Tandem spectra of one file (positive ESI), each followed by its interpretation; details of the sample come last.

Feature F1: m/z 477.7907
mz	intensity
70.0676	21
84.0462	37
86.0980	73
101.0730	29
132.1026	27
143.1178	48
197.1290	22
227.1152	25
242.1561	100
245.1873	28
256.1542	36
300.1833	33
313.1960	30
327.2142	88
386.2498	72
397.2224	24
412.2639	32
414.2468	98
Fragments with one fitting formula: 132.1026 C6H14NO2+. tR 3.8 min.

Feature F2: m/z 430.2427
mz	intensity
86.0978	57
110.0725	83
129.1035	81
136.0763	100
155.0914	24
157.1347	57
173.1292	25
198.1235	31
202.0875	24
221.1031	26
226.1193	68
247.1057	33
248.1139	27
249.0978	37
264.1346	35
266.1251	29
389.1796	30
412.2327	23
Neutral losses: H2O to 412.2327. Fragments with one fitting formula: 173.1292 C8H17N2O2+, 157.1347 C8H17N2O+, 136.0763 C8H10NO+, 129.1035 C6H13N2O+. Commonly read as 136.0763 (tyrosine immonium), though other structures fit. tR 3.6 min.

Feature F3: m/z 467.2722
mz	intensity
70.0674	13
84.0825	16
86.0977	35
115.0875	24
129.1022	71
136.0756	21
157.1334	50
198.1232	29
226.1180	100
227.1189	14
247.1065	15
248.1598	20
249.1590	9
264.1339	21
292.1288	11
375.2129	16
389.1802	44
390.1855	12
Fragments with one fitting formula: 115.0875 C5H11N2O+. tR 3.6 min.

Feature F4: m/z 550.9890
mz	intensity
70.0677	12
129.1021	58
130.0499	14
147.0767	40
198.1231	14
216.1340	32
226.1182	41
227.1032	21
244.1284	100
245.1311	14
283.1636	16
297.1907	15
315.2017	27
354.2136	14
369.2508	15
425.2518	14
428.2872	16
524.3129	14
Fragments with one fitting formula: 147.0767 C5H11N2O3+, 130.0499 C5H8NO3+. tR 3.6 min.

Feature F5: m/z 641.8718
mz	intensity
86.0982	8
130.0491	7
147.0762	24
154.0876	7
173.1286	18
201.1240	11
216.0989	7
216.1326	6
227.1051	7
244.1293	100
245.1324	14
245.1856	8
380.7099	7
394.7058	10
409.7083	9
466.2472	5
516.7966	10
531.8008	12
Fragments with one fitting formula: 154.0876 C8H12NO2+, 147.0762 C5H11N2O3+. tR 3.7 min.

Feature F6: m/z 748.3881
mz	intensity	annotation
136.0763	55	C8H10NO+
169.1339	45	C9H17N2O+
181.0976	34	C9H13N2O2+
197.1295	52	C10H17N2O2+
209.0921	8	C10H13N2O3+
231.1705	22	C11H23N2O3+
258.1088	9	C10H16N3O5+
275.1027	12	C14H15N2O4+
280.1657	9	C14H22N3O3+
292.1298	59	C14H18N3O4+
293.1321	10
328.2234	100	C16H30N3O4+
329.2262	22
421.1722	37
422.1764	8
457.2656	25
617.2926	8	C29H41N6O9+
748.3856	22	C35H54N7O11+ (precursor)
Tentatively CC(C)CC(NC(=O)C(NC(=O)C1CCCN1C(=O)C(CCC(=O)O)NC(=O)C(CCC(N)=O)NC(=O)C(N)Cc1ccc(O)cc1)C(C)C)C(=O)O or a related isomer (C35H53N7O11, [M+H]+). tR 3.8 min.
Ranked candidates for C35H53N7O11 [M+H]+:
  CC(C)CC(NC(=O)C(NC(=O)C1CCCN1C(=O)C(CCC(=O)O)NC(=O)C(CCC(N)=O)NC(=O)C(N)Cc1ccc(O)cc1)C(C)C)C(=O)O 0.52
  other 0.48

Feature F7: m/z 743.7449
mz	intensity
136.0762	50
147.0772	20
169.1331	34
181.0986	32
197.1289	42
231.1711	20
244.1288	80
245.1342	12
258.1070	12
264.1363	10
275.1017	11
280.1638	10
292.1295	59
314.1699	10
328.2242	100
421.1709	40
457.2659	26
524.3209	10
Fragments with one fitting formula: 147.0772 C5H11N2O3+, 136.0762 C8H10NO+. Commonly read as 136.0762 (tyrosine immonium), though other structures fit. tR 3.8 min.

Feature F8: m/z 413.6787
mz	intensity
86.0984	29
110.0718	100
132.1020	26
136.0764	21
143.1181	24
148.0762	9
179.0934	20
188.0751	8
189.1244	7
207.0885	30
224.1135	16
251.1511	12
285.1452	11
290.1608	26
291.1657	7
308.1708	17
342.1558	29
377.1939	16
Fragments with one fitting formula: 136.0764 C8H10NO+. Commonly read as 136.0764 (tyrosine immonium), though other structures fit. tR 3.7 min.

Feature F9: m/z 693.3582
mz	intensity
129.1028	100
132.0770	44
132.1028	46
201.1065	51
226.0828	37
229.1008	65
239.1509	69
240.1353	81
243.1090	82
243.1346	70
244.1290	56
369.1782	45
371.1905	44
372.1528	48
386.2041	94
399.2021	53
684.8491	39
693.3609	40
Fragments with one fitting formula: 132.1028 C6H14NO2+, 129.1028 C6H13N2O+. tR 3.8 min.

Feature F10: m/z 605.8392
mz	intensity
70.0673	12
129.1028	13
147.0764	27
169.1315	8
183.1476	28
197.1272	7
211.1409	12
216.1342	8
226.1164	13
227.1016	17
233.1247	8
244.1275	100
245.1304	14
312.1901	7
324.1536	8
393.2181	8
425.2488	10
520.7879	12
Fragments with one fitting formula: 147.0764 C5H11N2O3+, 129.1028 C6H13N2O+. tR 3.6 min.

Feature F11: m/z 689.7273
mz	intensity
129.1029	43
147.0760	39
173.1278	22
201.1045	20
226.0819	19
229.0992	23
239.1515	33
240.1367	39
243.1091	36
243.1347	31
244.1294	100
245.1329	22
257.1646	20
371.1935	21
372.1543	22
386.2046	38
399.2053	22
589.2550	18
Fragments with one fitting formula: 129.1029 C6H13N2O+. tR 3.8 min.

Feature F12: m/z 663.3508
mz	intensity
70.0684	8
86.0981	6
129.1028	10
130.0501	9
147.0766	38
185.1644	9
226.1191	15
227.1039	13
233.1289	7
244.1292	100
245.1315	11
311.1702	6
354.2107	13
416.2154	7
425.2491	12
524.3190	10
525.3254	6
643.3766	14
Fragments with one fitting formula: 147.0766 C5H11N2O3+, 130.0501 C5H8NO3+, 129.1028 C6H13N2O+. tR 3.7 min.

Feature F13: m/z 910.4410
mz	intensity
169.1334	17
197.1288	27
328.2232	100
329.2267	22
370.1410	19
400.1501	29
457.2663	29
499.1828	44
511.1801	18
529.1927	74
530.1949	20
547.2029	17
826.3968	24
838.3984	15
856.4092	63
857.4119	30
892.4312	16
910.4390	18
Neutral losses: H2O to 892.4312, 3 H2O to 856.4092. tR 3.7 min.

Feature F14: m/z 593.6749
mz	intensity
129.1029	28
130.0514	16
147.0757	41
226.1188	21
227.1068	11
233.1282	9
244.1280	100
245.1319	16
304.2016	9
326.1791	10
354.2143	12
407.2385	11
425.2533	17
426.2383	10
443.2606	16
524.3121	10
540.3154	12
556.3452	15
Fragments with one fitting formula: 129.1029 C6H13N2O+. tR 3.6 min.

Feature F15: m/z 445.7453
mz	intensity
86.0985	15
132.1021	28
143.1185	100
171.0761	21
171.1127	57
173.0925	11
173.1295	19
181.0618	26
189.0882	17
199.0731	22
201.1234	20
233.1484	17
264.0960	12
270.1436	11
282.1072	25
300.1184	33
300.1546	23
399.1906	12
Fragments with one fitting formula: 173.0925 C7H13N2O3+, 171.0761 C7H11N2O3+, 143.1185 C7H15N2O+. tR 3.7 min.

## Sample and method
Source given for the study: food fermentation metagenome
Instrument: maXis
Method: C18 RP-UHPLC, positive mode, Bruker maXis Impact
Treatment: fermented with yogurt culture
Extract: ethanol
Material: yogurt (milk with yogurt culture)
Dataset: Qiime2 Metabolomics Plugin - Tutorial - Longitudinal Data
Keywords: longitudinal data, yogurt fermentation
Repository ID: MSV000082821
